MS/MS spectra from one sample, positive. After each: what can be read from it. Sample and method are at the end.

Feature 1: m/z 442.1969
442.1984/20 [C23H28N3O6+ (precursor)]
440.2457/3
440.1825/6
422.1759/7
405.2033/7
358.1900/7
357.1830/22 [C20H25N2O4+ loss of C3H3NO2]
352.1558/4 [C21H22NO4+ loss of C2H6N2O2]
337.0726/3
328.0624/4
325.0734/4
311.1749/7 [C19H23N2O2+]
265.1271/3
264.1282/16 [C17H16N2O+•]
246.1132/5 [C14H16NO3+]
231.1379/3
230.1213/6
228.1320/6
220.0973/15 [C12H14NO3+]
213.1207/4
213.0641/7
212.1231/4
210.1191/5
207.0821/14
206.0813/100 [C11H12NO3+]
201.0931/4
198.0862/5
185.1647/5 [C10H21N2O+]
179.0493/4
178.0510/54 [C9H8NO3+]
172.0897/4
166.0544/3
162.0889/5
144.0632/5
103.0533/3
102.0604/3
Ion formula probably C23H28N3O6+. This scan alone may not settle the call. RT 158 s.

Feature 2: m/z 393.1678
391.2438/5
376.0616/4
375.1277/4
318.1314/9
311.1734/5
297.1155/4 [C15H21O4S+ loss of CH8N2O3]
277.1216/5 [C11H21N2O4S+]
267.0554/5 [C9H15O7S+]
266.0924/4
251.0740/4 [C13H15O3S+]
250.0384/5 [C8H12NO6S+]
249.1283/7 [C10H21N2O3S+]
240.1038/5 [C15H14NO2+]
218.0863/4
217.0814/38 [C8H13N2O5+]
209.0759/4 [C10H13N2OS+]
200.0555/14 [C8H10NO5+]
199.0743/4 [C5H15N2O4S+]
198.0831/5
197.1256/5
186.1009/6
186.0213/7
181.0563/6
171.0712/7
159.0811/8 [C11H11O+]
154.0489/26
149.0232/9 [C8H5O3+]
138.0217/9
131.0534/6
130.0501/100 [C5H8NO3+]
129.1027/8 [C6H13N2O+]
120.9975/20
120.0800/10
119.0485/4 [C8H7O+]
109.1016/4 [C8H13+]
109.0661/5 [C7H9O+]
Ion C16H29N2O7S+, likely [M+H]+ of C16H28N2O7S; structure open. This scan alone may not settle the call. RT 164 s.

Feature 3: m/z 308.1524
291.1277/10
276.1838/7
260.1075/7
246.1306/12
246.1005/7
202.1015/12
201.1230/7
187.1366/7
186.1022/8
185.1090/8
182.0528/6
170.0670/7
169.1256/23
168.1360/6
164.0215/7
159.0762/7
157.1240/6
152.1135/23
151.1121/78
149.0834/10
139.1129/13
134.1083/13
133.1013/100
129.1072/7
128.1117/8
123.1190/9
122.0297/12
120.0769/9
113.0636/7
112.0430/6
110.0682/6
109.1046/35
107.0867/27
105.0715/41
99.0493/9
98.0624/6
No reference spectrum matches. Formula: undetermined. Small ions: 157.1240 C9H17O2+, 139.1129 C9H15O+, 133.1013 C10H13+, 107.0867 C8H11+. RT 163 s.

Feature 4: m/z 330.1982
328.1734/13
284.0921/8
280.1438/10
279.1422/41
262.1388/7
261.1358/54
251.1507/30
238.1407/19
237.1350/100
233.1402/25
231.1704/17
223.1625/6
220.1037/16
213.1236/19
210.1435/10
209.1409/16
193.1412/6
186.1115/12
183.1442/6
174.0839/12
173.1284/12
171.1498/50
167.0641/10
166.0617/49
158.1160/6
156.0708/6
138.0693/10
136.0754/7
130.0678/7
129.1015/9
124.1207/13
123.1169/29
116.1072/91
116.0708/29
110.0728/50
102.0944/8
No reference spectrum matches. Formula: undetermined. Small ions: 123.1169 C9H15+, 116.0708 C5H10NO2+. RT 164 s.

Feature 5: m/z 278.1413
276.1673/7
263.0840/5
242.1457/5
239.0175/5
232.9786/6
231.0527/6
225.0956/5 [C12H17O2S+ loss of 2 H2O + NH3]
215.1468/5
206.1290/5
198.9814/5
177.0617/6
176.1098/5 [C8H18NOS+]
174.9846/5
173.1122/5
170.1275/5
166.0848/7
159.0458/6
158.1081/5
153.0411/6
152.0361/18
148.1199/7
144.0938/5
140.0917/6
137.0097/5
135.0106/10 [C4H7O3S+]
134.0710/5
130.0658/7 [C9H8N+]
127.1109/20
121.0772/8
120.0821/100 [C8H10N+]
111.0770/5
107.0877/11
106.0322/9 [C3H8NOS+]
103.0557/16
102.0872/5
102.0541/5
Ion C12H24NO4S+, likely [M+H]+ of C12H23NO4S; structure open. Class: Carboxylic acids and derivatives. This scan alone may not settle the call. RT 170 s.
Chance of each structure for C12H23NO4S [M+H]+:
  CCCCCCCC(=O)S(=O)CCC(N)C(=O)O (in silico) (14%)
  none of these (86%)

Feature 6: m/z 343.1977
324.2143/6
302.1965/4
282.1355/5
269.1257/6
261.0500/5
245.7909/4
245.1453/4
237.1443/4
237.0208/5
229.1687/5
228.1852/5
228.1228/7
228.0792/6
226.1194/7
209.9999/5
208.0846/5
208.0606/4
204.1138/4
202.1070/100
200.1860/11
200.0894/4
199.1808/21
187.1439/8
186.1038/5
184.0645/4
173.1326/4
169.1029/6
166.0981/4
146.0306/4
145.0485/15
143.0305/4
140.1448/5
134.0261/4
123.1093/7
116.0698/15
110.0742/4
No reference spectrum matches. Ranked ion formulas (unconfirmed): C15H27N4O5+ 0.11. RT 171 s.

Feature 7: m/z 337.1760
309.0486/5
290.1587/7
288.1373/6
278.1132/5
241.0098/6
234.1135/5 [C13H16NO3+]
224.1568/5
223.1557/4
216.1302/8
213.1271/7 [C15H17O+]
211.1551/6
206.0456/4 [C10H8NO4+]
201.1242/8 [C9H17N2O3+]
195.0896/11 [C10H13NO3+•]
192.0688/14
183.1069/6
179.0905/17
178.0869/69 [C10H12NO2+]
177.0552/5 [C10H9O3+]
176.0332/6
172.0716/5
166.0634/8
165.0204/14
145.1095/8
144.1018/100 [C7H14NO2+]
132.0821/52 [C9H10N+]
131.0828/4 [C5H11N2O2+]
130.0638/7
127.0439/5
125.0734/5
122.0574/6
120.0807/18 [C8H10N+]
110.0735/14
105.0741/5
98.0983/9
95.0840/5
Ion formula probably C17H25N2O5+. Class: Carboxylic acids and derivatives. RT 170 s.
Chance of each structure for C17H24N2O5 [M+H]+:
  CC(C)CC(NC(=O)C(Cc1ccccc1)NCC(=O)O)C(=O)O (37%)
  none of these (63%)

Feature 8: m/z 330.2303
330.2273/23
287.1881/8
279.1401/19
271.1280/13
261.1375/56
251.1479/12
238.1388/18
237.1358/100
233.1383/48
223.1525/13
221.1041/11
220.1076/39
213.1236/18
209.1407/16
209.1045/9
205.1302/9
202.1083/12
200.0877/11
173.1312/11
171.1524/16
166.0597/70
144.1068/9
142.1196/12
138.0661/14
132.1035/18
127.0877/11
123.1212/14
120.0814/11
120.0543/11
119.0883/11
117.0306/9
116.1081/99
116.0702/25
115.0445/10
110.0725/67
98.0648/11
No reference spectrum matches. Formula: undetermined. Small ions: 138.0661 C6H8N3O+, 132.1035 C6H14NO2+, 127.0877 C6H11N2O+, 120.0814 C8H10N+, 116.1081 C6H14NO+, 116.0702 C5H10NO2+. RT 164 s.

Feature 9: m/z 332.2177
330.2221/5
328.2132/3
292.1673/6
279.1471/5
268.1391/7
257.0971/3
255.1659/5
250.0778/4
237.1385/9
231.0502/4
221.1348/5
219.1318/5
213.1669/5
206.1349/4
186.1265/4
186.1031/4
185.0738/5
181.0744/4
176.0393/4
174.1281/5 [C12H16N+]
173.1293/100 [C8H17N2O2+]
173.0768/4
170.0774/4
166.0874/3
166.0648/5 [C12H8N+]
156.0893/5
155.9772/3
155.1171/4
130.0655/4
128.1077/13 [C7H14NO+]
120.0813/7 [C8H10N+]
120.0553/9 [C6H6N3+]
116.1074/9 [C6H14NO+]
111.0825/5
110.0716/13 [C5H8N3+]
103.0999/4
Ion C15H30N3O5+, likely [M+H]+ of C15H29N3O5; structure open. RT 172 s.
Chance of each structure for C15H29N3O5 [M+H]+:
  Thr-Val-Leu, CC(C)CC(NC(=O)C(NC(=O)C(N)C(C)O)C(C)C)C(=O)O (14%)
  Ser-Leu-Leu, CC(C)CC(NC(=O)C(CC(C)C)NC(=O)C(N)CO)C(=O)O (9%)
  Ser-Ile-Ile, CCC(C)C(NC(=O)C(NC(=O)C(N)CO)C(C)CC)C(=O)O (8%)
  Ser-Ile-Leu, CCC(C)C(NC(=O)C(N)CO)C(=O)NC(CC(C)C)C(=O)O (5%)
  none of these (64%)

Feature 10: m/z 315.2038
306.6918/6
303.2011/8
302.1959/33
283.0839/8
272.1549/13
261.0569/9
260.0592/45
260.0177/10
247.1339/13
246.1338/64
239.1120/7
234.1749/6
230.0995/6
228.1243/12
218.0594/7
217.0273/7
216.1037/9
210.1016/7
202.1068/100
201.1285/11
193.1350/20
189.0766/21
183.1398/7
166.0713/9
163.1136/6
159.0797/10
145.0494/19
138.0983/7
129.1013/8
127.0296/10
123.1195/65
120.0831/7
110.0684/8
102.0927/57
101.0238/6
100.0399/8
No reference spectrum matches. Formula: undetermined. Small ions: 102.0927 C5H12NO+, 101.0238 C4H5O3+, 100.0399 C4H6NO2+. RT 161 s.

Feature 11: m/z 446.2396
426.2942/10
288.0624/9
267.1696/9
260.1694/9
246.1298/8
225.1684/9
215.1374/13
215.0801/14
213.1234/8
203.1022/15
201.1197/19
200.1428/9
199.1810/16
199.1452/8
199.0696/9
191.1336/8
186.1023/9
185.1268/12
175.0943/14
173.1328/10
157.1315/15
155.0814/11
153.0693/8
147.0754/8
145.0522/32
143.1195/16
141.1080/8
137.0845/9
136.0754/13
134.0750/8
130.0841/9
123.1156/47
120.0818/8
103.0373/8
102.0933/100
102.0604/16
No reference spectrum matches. Formula: undetermined. Small ions: 173.1328 C13H17+, 143.1195 C7H15N2O+, 120.0818 C8H10N+. RT 170 s.

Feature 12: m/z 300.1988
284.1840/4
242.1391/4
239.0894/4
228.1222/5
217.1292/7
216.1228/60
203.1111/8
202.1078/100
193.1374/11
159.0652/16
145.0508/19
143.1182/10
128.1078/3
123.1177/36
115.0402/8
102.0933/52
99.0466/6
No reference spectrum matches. Formula: undetermined. Small ions: 123.1177 C9H15+. RT 174 s.

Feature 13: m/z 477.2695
330.1274/10
296.0537/8
264.1409/19
263.1388/52 [C14H19N2O3+]
262.1245/13 [C18H16NO+]
246.0850/10
244.1174/15
239.0881/11
237.0951/8
236.1447/11
235.1415/94 [C8H19N4O4+]
226.0750/11 [C13H10N2O2+•]
224.0834/9 [C13H10N3O+]
217.0884/10
216.1185/10
215.1393/12 [C10H19N2O3+]
207.1202/10
200.1417/9
200.0628/10
199.1352/9
198.1132/8 [C10H16NO3+]
186.1047/10
185.0535/10
174.0547/12 [C10H8NO2+]
173.1231/16
171.1198/11
158.1207/11
145.0501/8 [C6H9O4+]
140.0186/11 [C2H6NO6+]
137.0786/11
136.0773/100 [C8H10NO+]
132.0811/9 [C9H10N+]
120.0635/11
116.0749/12
112.1193/10
110.0716/14 [C5H8N3+]
Ion formula probably C24H37N4O6+. RT 173 s.

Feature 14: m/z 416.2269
416.2251/9 [C20H34NO8+ (precursor)]
259.0954/6
258.0867/52
229.1243/3
216.1237/29 [C10H18NO4+]
203.1057/3
202.1075/100 [C9H16NO4+]
187.1085/3
186.0949/3
178.0489/6
173.1266/7
159.1148/6
159.0672/8
145.0508/27 [C6H9O4+]
136.0781/4
123.1185/15
116.0723/4
115.0401/7 [C5H7O3+]
102.0943/7
99.0462/4
Ion C20H34NO8+, likely [M+H]+ of C20H33NO8; structure open. This scan alone may not settle the call. RT 173 s.
Chance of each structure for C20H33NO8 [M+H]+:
  COC(=O)CCC(=O)OCCN1C(C)(C)CC(OC(=O)CCC(=O)O)CC1(C)C (in silico) (16%)
  none of these (84%)

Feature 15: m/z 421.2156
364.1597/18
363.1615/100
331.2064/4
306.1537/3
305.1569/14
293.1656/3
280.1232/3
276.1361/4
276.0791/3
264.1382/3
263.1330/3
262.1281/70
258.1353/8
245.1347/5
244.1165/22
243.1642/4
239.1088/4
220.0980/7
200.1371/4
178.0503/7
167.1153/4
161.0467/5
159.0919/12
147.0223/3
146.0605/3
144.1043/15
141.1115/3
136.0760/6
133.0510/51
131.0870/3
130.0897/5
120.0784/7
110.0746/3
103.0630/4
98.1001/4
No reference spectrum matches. Ranked ion formulas (unconfirmed): C22H33N2O4S+ 0.23. Small ions: 159.0919 C10H11N2+. RT 166 s.

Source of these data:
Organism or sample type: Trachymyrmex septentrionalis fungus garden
Acquired on: maXis
Method: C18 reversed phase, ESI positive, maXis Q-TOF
Material: fungus garden
Extract: dichloromethane:methanol 2:1
Title: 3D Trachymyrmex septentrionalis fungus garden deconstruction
